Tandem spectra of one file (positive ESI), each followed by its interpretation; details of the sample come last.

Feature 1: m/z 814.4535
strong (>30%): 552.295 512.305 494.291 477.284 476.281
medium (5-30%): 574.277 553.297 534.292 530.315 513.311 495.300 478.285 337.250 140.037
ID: Best ion formula, uncertain: C41H68NO15+. It comes off at 4.3 min.
Peak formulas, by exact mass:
552.295 C25H46NO12+
534.292 C25H44NO11+
530.315 C23H48NO12+
512.305 C23H46NO11+
494.291 C23H44NO10+
476.281 C23H42NO9+
337.250 C24H33O+

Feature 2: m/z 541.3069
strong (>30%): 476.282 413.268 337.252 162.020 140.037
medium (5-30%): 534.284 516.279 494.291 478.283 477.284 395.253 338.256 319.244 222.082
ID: Ranked ion formulas (unconfirmed): C31H45N2O4S+ (score 0.39, explains 81%). It comes off at 4.4 min.

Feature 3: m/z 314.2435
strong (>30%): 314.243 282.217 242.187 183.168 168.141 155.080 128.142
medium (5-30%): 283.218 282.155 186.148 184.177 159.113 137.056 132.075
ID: Losses from the precursor: CH4O to 282.217. Low-mass fragments fit 128.142 C8H18N+. Ranked ion formulas (unconfirmed): C16H32N3O3+ (score 0.18, explains 54%). It comes off at 4.4 min.

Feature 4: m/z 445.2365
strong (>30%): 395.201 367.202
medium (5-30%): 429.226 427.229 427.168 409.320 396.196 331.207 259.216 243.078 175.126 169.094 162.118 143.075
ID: Unassigned. It comes off at 4.5 min.

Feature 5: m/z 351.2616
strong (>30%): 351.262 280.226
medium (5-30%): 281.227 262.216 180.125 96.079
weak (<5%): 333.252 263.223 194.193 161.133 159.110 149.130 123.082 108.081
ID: Losses from the precursor: H2O to 333.252. Ranked ion formulas (unconfirmed): C20H35N2O3+ (score 0.68, explains 66%). The first would be C20H34N2O3 as [M+H]+. Assuming C20H35N2O3+: assigned ions: 333.252 C20H33N2O2+, 280.226 C17H30NO2+, 262.216 C17H28NO+, 161.133 C12H17+, 108.081 C7H10N+, 96.079 C6H10N+. It comes off at 4.5 min.

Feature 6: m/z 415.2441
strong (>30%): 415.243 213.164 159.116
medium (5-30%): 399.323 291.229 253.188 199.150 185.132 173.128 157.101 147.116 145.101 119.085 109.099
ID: Low-mass fragments fit 157.101 C12H13+, 147.116 C11H15+, 145.101 C11H13+, 119.085 C9H11+. It comes off at 5.3 min.

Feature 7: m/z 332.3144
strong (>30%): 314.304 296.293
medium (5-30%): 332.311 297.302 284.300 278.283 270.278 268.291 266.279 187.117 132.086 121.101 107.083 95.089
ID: Best ion formula, uncertain: C19H42NO3+. It comes off at 5.4 min.

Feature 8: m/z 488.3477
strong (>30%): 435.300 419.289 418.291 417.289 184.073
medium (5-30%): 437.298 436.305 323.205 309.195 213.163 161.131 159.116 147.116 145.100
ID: Low-mass fragments fit 159.116 C12H15+, 147.116 C11H15+, 145.100 C11H13+. It comes off at 6.0 min.

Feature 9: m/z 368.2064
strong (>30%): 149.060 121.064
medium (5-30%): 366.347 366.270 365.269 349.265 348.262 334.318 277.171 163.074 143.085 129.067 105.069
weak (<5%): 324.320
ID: Best ion formula, uncertain: C19H30NO6+. Another ion of the same compound would help confirm this. It comes off at 6.2 min.
Peak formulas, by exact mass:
163.074 C10H11O2+
149.060 C9H9O2+
143.085 C11H11+
121.064 C8H9O+
105.069 C8H9+

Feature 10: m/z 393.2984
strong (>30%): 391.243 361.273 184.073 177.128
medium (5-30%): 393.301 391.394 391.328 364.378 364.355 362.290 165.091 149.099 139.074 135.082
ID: Losses from the precursor: CH4O to 361.273. It comes off at 7.0 min.

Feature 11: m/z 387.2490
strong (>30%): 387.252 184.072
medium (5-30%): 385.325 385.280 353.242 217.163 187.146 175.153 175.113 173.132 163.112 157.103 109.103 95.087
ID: Low-mass fragments fit 173.132 C13H17+, 163.112 C11H15O+. It comes off at 7.1 min.

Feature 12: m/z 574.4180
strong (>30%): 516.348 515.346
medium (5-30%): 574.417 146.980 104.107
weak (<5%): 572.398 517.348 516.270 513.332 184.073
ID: Likely the lipid LPC O-21:0 (C29H62NO6P, [M+Na]+). It comes off at 7.5 min.
Peak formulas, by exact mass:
574.417 C29H62NNaO6P+ precursor
515.346 C26H53NaO6P+ loss of C3H9N
146.980 C2H5NaO4P+
104.107 C5H14NO+

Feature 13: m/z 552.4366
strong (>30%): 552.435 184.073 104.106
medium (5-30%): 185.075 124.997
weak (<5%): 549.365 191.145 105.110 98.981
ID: Tentatively the lipid LPC O-21:0 (C29H62NO6P, [M+H]+). It comes off at 7.5 min.
Peak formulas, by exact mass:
552.435 C29H63NO6P+ precursor
184.073 C5H15NO4P+
104.106 C5H14NO+

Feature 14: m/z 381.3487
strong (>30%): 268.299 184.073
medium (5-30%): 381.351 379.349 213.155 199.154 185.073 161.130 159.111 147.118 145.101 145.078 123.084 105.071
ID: Low-mass fragments fit 145.101 C11H13+. It comes off at 8.1 min.

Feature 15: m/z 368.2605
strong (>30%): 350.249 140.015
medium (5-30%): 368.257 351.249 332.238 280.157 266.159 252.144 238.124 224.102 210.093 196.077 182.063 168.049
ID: C21H38NO2S+; most likely C21H37NO2S as [M+H]+. No structure assigned. It comes off at 8.2 min.
Peak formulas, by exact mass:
368.257 C21H38NO2S+ precursor
350.249 C21H36NOS+ loss of H2O
332.238 C21H34NS+ loss of 2 H2O
238.124 C13H20NOS+
210.093 C11H16NOS+
196.077 C10H14NOS+
182.063 C9H12NOS+
140.015 C6H6NOS+

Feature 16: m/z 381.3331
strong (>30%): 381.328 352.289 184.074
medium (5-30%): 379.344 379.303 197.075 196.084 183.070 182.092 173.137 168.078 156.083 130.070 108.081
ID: Low-mass fragments fit 108.081 C7H10N+. It comes off at 8.3 min.

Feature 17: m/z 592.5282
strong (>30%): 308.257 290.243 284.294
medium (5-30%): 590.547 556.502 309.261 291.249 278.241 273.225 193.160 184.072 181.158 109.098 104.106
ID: Tentatively the lipid Cer 37:3;O3 (C37H69NO4, [M+H]+). It comes off at 8.3 min.
Peak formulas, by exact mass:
308.257 C19H34NO2+
284.294 C18H38NO+
184.072 C9H12O4+•
181.158 C12H21O+
104.106 C5H14NO+

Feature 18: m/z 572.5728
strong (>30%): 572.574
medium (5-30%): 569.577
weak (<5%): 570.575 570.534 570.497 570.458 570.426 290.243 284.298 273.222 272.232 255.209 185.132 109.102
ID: Low-mass fragments fit 109.102 C8H13+. It comes off at 8.6 min.

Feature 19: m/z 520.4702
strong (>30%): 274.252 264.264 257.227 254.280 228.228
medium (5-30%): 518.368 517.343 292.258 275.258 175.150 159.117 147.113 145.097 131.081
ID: Low-mass fragments fit 159.117 C12H15+. It comes off at 8.6 min.

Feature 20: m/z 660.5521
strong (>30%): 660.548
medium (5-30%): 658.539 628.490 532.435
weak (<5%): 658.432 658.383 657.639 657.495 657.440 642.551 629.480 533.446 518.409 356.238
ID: Unknown. It comes off at 9.0 min.

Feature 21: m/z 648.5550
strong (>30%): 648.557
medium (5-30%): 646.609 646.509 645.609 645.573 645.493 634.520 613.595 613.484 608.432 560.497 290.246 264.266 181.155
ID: Best ion formula, uncertain: C40H74NO5+. It comes off at 9.4 min.

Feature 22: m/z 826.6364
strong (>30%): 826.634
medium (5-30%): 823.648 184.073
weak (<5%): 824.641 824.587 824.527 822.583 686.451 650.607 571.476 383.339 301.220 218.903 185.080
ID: Losses from the precursor: C6H8O6 to 650.607. It comes off at 9.4 min.

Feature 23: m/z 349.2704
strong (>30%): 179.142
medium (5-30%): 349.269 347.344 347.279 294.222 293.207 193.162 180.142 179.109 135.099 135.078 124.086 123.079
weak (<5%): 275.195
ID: Best ion formula, uncertain: C22H37O3+. A better scan would help confirm this. It comes off at 9.4 min.
Possible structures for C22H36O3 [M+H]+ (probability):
CCCC=Cc1oc(CCCCCCCCCCC(=O)O)c(C)c1C 14%
12,15-Epoxy-13,14-dimethyleicosa-10,12,14-trienoic acid, CCCCCc1oc(C=CCCCCCCCCC(=O)O)c(C)c1C 8%
none of these 78%
Peak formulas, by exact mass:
349.269 C22H37O3+ precursor
179.142 C12H19O+
123.079 C8H11O+

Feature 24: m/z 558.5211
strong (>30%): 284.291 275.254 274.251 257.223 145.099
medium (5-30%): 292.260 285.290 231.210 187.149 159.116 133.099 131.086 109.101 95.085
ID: Low-mass fragments fit 159.116 C12H15+, 109.101 C8H13+, 95.085 C7H11+. It comes off at 9.5 min.

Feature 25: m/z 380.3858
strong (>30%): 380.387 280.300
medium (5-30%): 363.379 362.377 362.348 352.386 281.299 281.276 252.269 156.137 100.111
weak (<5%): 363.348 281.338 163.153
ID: Best ion formula, uncertain: C25H50NO+. It comes off at 9.5 min.
Peak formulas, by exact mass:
380.387 C25H50NO+ precursor
362.377 C25H48N+ loss of H2O
280.300 C19H38N+
252.269 C17H34N+
156.137 C9H18NO+
100.111 C6H14N+

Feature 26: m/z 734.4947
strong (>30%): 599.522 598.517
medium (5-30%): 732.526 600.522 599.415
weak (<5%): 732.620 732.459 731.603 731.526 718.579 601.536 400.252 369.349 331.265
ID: Best ion formula, uncertain: C38H73NO10P+. It comes off at 9.5 min.

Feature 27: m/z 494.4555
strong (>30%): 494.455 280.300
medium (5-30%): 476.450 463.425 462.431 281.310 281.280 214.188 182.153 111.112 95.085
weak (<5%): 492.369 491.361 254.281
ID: Best ion formula, uncertain: C31H60NO3+. It comes off at 9.7 min.
Peak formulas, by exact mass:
494.455 C31H60NO3+ precursor
462.431 C30H56NO2+ loss of CH4O
280.300 C19H38N+
182.153 C11H20NO+
95.085 C7H11+

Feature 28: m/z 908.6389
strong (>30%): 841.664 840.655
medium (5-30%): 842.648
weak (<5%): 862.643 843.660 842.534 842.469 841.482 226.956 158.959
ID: Best ion formula, uncertain: C49H91NNaO12+. Another ion of the same compound would help confirm this. It comes off at 9.7 min.
Peak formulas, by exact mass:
841.664 C48H91NO10+•

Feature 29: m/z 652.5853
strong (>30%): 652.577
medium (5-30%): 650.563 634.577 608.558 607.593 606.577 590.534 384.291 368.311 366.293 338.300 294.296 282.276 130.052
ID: Losses from the precursor: H2O to 634.577, CH2O2 to 606.577. It comes off at 10.4 min.

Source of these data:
Source given for the study: animalia
Acquired on: maXis
Preparation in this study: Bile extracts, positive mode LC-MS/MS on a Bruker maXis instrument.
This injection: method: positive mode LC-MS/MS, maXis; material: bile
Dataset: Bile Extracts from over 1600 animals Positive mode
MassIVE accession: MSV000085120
